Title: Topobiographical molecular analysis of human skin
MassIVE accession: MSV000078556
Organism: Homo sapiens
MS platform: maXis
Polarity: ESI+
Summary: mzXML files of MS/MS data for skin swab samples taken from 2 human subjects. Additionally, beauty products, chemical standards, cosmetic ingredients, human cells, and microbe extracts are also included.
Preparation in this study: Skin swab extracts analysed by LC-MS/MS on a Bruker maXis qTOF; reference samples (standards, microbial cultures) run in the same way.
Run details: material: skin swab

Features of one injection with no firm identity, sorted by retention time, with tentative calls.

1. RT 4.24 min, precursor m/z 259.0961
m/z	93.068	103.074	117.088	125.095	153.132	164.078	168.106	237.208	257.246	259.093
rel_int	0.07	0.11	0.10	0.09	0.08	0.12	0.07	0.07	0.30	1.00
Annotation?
Tentative composition C13H16NaO4+. Another ion of the same compound would help confirm this.

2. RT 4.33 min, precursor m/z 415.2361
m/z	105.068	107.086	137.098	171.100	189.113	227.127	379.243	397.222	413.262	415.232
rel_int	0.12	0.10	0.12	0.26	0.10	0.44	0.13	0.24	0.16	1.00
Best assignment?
Tentative composition C21H35O8+. May be an in-source fragment.

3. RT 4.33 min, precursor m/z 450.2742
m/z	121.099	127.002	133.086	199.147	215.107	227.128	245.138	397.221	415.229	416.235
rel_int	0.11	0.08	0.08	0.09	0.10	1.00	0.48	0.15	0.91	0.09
ion	-	C5H3O4+	C6H13O3+	C15H19+	C14H15O2+	C12H19O4+	C12H21O5+	C21H33O7+ (2 H2O + NH3 lost)	C21H35O8+ (H2O + NH3 lost)	-
Annotation?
Tentative composition C21H40NO9+.

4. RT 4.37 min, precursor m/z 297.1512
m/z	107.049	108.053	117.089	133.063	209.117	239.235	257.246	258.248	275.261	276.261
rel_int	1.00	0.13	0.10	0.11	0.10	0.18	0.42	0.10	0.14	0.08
ion	C7H7O+	-	C6H13O2+	C9H9O+	C12H17O3+ (C7H4 lost)	-	-	-	-	-
Which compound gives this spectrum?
C19H21O3+; most likely C19H20O3 as [M+H]+. No structure assigned. This scan alone may not settle the call. (p = 0.70).
Chance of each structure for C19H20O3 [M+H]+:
17% Platyphyllenone, O=C(C=CCCc1ccc(O)cc1)CCc1ccc(O)cc1
83% something else

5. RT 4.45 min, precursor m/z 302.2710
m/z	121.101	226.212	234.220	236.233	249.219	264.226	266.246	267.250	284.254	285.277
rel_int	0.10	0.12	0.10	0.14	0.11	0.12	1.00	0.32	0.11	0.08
ion	C9H13+	-	C16H28N+ (CH8O3 lost)	-	C17H29O+ (2 H2O + NH3 lost)	-	C17H32NO+ (2 H2O lost)	-	C17H34NO2+ (H2O lost)	-
Identity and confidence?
Tentative composition C17H36NO3+. This scan alone may not settle the call. (p = 0.75)

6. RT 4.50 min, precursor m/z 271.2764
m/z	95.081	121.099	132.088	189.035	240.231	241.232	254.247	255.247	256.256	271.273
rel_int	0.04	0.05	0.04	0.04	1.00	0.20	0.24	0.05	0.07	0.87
ion	-	C9H13+	-	-	C15H30NO+ (CH5N lost)	-	C16H32NO+ (NH3 lost)	-	-	C16H35N2O+ (precursor)
Best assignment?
[M+H]+ of C16H34N2O; a weak lead is putrescine-C12:0, CCCCCCCCCCCC(=O)NCCCCN or something close to it. This scan alone may not settle the call. (p = 0.54)

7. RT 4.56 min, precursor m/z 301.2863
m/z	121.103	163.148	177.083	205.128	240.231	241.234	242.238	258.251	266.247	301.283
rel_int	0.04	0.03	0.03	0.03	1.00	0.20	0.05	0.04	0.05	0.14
ion	-	-	-	-	C15H30NO+ (C2H7NO lost)	-	-	-	C17H32NO+ (H2O + NH3 lost)	C17H37N2O2+ (precursor)
Best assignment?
Likely lauramidopropyl dimethylamine oxide, CCCCCCCCCCCC(=O)NCCC[N+](C)(C)[O-] or a close isomer (C17H36N2O2, [M+H]+). (p = 0.74).
Chance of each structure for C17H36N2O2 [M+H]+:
74% lauramidopropyl dimethylamine oxide, CCCCCCCCCCCC(=O)NCCC[N+](C)(C)[O-]
26% something else

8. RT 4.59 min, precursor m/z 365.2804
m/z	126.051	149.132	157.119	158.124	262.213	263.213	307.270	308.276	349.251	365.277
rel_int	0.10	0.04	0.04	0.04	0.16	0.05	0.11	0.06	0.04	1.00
ion	C4H9NNaO2+	C11H17+	-	-	-	C16H27N2O+	-	-	-	C19H38N2NaO3+ (precursor)
Annotation?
Likely Lauramidopropyl betaine, CCCCCCCCCCCC(=O)NCCC[N+](C)(C)CC(=O)[O-] or a close isomer (C19H38N2O3, [M+Na]+). This scan alone may not settle the call. (p = 0.75).
Chance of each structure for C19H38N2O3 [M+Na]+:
75% Lauramidopropyl betaine, CCCCCCCCCCCC(=O)NCCC[N+](C)(C)CC(=O)[O-]
25% something else

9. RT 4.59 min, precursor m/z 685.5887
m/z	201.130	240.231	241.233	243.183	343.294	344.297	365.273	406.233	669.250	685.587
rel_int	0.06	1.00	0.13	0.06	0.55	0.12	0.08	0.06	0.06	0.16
ion	-	C15H30NO+	-	-	-	-	C16H37N4O5+	-	-	C38H77N4O6+ (precursor)
Annotation?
Likely Lauramidopropyl betaine, CCCCCCCCCCCC(=O)NCCC[N+](C)(C)CC(=O)[O-] or a close isomer (C19H38N2O3, [2M+H]+). Another ion of the same compound would help confirm this. (p = 0.73)

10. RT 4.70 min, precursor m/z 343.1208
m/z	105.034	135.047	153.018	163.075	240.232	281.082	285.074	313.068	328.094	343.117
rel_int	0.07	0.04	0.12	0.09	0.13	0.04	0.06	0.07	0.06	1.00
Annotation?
Probably not a sample metabolite as such: calcium adduct ion, CaC18H23O4+. (p = 0.66)

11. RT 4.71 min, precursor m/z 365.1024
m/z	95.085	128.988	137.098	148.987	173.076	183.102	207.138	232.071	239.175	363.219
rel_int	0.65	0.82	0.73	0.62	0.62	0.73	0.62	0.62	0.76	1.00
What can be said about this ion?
Tentative composition C19H18NaO6+. This scan alone may not settle the call.

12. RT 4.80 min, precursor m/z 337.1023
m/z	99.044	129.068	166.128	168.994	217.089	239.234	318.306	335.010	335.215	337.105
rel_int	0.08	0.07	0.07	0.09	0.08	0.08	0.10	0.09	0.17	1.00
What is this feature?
Tentative composition C18H18NaO5+. Another ion of the same compound would help confirm this.

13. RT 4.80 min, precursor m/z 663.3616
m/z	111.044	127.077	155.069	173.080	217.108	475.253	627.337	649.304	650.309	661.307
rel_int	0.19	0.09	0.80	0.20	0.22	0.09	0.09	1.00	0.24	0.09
ion	C6H7O2+	-	C8H11O3+	C8H13O4+	C10H17O5+	C23H39O10+	C32H51O12+ (2 H2O lost)	-	-	-
Annotation?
Tentative composition C32H55O14+. (p = 0.71).
Chance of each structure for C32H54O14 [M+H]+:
22% O=C(O)CCCCC(=O)OCCOCCOCCOCCOCCOCCOCCOCCOCCOCCOc1ccccc1
3% CCCC(C)(CCOCCOC(=O)CCCCC(=O)OCCOCCC(CC)(CC)OCC1COC(=O)O1)OCC1COC(=O)O1
75% something else

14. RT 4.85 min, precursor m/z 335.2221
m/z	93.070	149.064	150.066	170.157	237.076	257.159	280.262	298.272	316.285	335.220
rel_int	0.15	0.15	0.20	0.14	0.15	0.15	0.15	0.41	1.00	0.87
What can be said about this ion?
Tentative composition C20H31O4+. This scan alone may not settle the call.

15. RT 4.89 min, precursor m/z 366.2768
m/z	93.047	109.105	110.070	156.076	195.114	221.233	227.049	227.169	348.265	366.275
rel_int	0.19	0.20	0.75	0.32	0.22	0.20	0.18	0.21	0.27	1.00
ion	-	-	C5H8N3+	C6H10N3O2+	C15H15+	-	-	-	C20H34N3O2+ (H2O lost)	C20H36N3O3+ (precursor)
Best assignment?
[M+H]+ of C20H35N3O3; a weak lead is C14:0 N-Acyl Histidine, CCCCCCCCCCCCCC(=O)NC(Cc1cnc[nH]1)C(=O)O or something close to it. (p = 0.53).
Chance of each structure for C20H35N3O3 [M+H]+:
38% C14:0 N-Acyl Histidine, CCCCCCCCCCCCCC(=O)NC(Cc1cnc[nH]1)C(=O)O
5% CCCCCCCCCCCC(=O)NC(Cc1cnc[nH]1)C(=O)OCC
57% something else

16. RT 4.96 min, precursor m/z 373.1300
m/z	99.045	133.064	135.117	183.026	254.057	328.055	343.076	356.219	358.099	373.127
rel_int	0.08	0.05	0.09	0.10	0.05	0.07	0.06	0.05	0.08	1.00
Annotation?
[M+H]+ of C20H20O7; a weak lead is Tangeritin, COc1ccc(-c2cc(=O)c3c(OC)c(OC)c(OC)c(OC)c3o2)cc1 or something close to it.

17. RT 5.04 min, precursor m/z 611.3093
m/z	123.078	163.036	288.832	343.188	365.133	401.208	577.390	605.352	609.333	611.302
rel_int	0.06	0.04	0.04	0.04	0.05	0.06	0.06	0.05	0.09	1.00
ion	-	-	-	C19H28NaO4+	-	C18H34NaO8+	-	-	-	C29H48NaO12+ (precursor)
Annotation?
Tentative composition C29H48NaO12+. Another ion of the same compound would help confirm this. (p = 0.79)

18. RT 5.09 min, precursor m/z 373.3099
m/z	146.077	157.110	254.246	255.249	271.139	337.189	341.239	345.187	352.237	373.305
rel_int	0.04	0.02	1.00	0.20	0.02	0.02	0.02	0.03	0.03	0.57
ion	-	-	C16H32NO+	-	-	-	-	-	-	C20H41N2O4+ (precursor)
Best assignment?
Tentative composition C20H41N2O4+. (p = 0.62).
Chance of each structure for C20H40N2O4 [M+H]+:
23% CCCCCCCCCCCCCC(=O)NCCN(CCO)CC(=O)O
4% CCCCCCCCCCCC(=O)N(CC)CCN(CCO)CC(=O)O
73% something else

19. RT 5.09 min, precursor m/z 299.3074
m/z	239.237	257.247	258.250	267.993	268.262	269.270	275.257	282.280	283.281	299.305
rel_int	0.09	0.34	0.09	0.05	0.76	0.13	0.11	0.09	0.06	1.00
ion	C16H31O+ (C2H8N2 lost)	-	-	-	C17H34NO+ (CH5N lost)	-	-	C18H36NO+ (NH3 lost)	-	C18H39N2O+ (precursor)
Annotation?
Tentative composition C18H39N2O+. This scan alone may not settle the call. (p = 0.68)

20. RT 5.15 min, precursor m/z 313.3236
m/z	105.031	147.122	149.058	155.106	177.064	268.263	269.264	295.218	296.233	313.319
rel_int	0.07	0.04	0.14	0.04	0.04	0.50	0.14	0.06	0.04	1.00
ion	-	-	-	-	-	C17H34NO+ (C2H7N lost)	-	-	-	C19H41N2O+ (precursor)
Best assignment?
[M+H]+ of C19H40N2O; a weak lead is N-[3-(dimethylamino)propyl]tetradecanamide, CCCCCCCCCCCCCC(=O)NCCCN(C)C or something close to it. This scan alone may not settle the call. (p = 0.51).
Chance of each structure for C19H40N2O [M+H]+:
51% N-[3-(dimethylamino)propyl]tetradecanamide, CCCCCCCCCCCCCC(=O)NCCCN(C)C
49% something else

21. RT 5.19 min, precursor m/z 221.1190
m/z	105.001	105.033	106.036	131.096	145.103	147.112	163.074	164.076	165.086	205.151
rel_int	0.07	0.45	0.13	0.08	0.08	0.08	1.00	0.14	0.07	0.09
ion	-	C7H5O+	-	-	-	-	C10H11O2+ (C3H6O lost)	-	-	-
Which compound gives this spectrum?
Tentative composition C13H17O3+. This scan alone may not settle the call. (p = 0.64)

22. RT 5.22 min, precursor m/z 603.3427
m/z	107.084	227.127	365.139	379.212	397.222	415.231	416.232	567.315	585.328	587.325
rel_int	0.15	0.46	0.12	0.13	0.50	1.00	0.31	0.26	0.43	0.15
ion	C8H11+	C12H19O4+	C15H25O10+	C21H31O6+	C21H33O7+	C21H35O8+	-	C30H47O10+ (2 H2O lost)	C30H49O11+ (H2O lost)	-
Which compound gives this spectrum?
Tentative composition C30H51O12+.

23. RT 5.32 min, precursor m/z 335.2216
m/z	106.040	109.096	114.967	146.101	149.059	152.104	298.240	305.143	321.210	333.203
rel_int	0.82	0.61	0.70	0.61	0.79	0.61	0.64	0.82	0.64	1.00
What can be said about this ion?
Tentative composition C20H31O4+. This scan alone may not settle the call. Some main peaks are unassigned, so the spectrum may be mixed.

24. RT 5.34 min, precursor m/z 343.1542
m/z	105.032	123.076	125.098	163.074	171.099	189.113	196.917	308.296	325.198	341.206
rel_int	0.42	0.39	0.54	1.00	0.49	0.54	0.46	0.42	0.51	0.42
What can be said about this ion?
Tentative composition C20H23O5+.

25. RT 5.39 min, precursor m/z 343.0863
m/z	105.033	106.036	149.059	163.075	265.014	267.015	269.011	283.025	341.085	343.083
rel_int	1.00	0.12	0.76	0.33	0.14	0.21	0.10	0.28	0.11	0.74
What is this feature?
Probably not a sample metabolite as such: calcium adduct ion, CaC14H23O5S+. (p = 0.53)

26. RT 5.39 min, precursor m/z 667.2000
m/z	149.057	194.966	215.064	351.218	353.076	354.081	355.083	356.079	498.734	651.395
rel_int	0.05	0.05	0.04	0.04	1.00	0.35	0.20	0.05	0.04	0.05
ion	-	-	-	C20H31O5+	-	-	-	-	-	-
Annotation?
Tentative composition C32H36NaO14+. This scan alone may not settle the call. (p = 0.77)

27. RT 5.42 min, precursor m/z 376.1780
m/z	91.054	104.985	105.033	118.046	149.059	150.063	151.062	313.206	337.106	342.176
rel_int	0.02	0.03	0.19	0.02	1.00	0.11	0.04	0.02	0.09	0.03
ion	-	-	C7H5O+ benzoyl	-	C9H9O2+ (piece *CCOC(=O)c1ccccc1)	-	-	-	-	-
Which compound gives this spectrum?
Likely Triethylene glycol dibenzoate, O=C(OCCOCCOCCOC(=O)c1ccccc1)c1ccccc1 (C20H22O6, [M+NH4]+). Likely class: Benzene and substituted derivatives. (p = 0.87).
Chance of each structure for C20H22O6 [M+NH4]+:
87% Triethylene glycol dibenzoate, O=C(OCCOCCOCCOC(=O)c1ccccc1)c1ccccc1
13% something else

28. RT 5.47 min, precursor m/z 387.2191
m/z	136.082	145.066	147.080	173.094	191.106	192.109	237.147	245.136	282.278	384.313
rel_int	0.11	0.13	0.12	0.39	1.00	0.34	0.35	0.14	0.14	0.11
ion	-	C10H9O+	C10H11O+	C12H13O+	C12H15O2+	-	C14H21O3+	C12H21O5+	-	-
Which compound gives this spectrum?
C23H31O5+; most likely C23H30O5 as [M+H]+. No structure assigned. (p = 0.75).
Chance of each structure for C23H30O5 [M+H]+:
48% CCOCC(O)COc1ccc(C(C)(C)c2ccc(OCC3CO3)cc2)cc1
52% something else

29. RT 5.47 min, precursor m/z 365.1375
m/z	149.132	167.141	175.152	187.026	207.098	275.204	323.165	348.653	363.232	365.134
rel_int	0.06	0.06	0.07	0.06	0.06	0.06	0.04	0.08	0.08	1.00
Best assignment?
Tentative composition C20H22NaO5+. Another ion of the same compound would help confirm this.

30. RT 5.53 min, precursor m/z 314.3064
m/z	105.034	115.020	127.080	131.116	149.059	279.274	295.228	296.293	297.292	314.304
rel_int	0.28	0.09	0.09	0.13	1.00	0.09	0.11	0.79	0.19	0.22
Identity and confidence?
Tentative composition C19H40NO2+.

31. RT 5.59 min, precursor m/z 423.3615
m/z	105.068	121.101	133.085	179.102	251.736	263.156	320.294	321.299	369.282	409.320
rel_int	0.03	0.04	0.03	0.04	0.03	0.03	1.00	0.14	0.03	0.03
ion	-	-	-	-	-	-	C21H38NO+	-	-	-
Annotation?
Tentative composition C25H47N2O3+. (p = 0.58).
Chance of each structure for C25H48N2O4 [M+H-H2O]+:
38% CCCCCCC(O)CC=CCCCCCCCC(=O)NCCC[N+](C)(C)CC(=O)[O-]
62% something else

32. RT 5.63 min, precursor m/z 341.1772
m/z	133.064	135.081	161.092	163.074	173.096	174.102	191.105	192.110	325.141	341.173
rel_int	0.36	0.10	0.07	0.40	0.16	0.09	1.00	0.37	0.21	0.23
ion	C9H9O+	C9H11O+	-	C10H11O2+	C12H13O+	-	C12H15O2+	-	C20H21O4+ (CH4 lost)	C21H25O4+ (precursor)
What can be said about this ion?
Tentatively Bisphenol A diglycidyl ether, CC(C)(c1ccc(OCC2CO2)cc1)c1ccc(OCC2CO2)cc1 (C21H24O4, [M+H]+). This scan alone may not settle the call. (p = 0.68).
Chance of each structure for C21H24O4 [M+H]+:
68% Bisphenol A diglycidyl ether, CC(C)(c1ccc(OCC2CO2)cc1)c1ccc(OCC2CO2)cc1
3% CC(C)(c1ccc(OCC2CO2)cc1)c1ccc(C2COOC2)cc1
29% something else

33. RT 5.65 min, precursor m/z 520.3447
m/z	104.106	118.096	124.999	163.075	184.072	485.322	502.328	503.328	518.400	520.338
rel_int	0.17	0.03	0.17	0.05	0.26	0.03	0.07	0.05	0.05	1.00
ion	C5H14NO+	-	C2H6O4P+	C10H11O2+	C5H15NO4P+	-	C26H49NO6P+ (H2O lost)	-	-	C26H51NO7P+ (precursor)
What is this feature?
A weak lead: LPC 18:2, C26H50NO7P, [M+H]+. (p = 0.58)

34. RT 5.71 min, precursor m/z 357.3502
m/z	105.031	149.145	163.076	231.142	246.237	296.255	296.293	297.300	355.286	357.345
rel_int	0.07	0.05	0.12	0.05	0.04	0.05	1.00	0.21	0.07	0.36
ion	-	-	-	-	-	-	C19H38NO+ (C2H7NO lost)	-	-	C21H45N2O2+ (precursor)
What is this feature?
[M+H]+ of C21H44N2O2; a weak lead is 3-(hexadecanoylamino)-N,N-dimethylpropan-1-amine oxide, CCCCCCCCCCCCCCCC(=O)NCCC[N+](C)(C)[O-] or something close to it. This scan alone may not settle the call. (p = 0.52).
Chance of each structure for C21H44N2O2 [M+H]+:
52% 3-(hexadecanoylamino)-N,N-dimethylpropan-1-amine oxide, CCCCCCCCCCCCCCCC(=O)NCCC[N+](C)(C)[O-]
48% something else
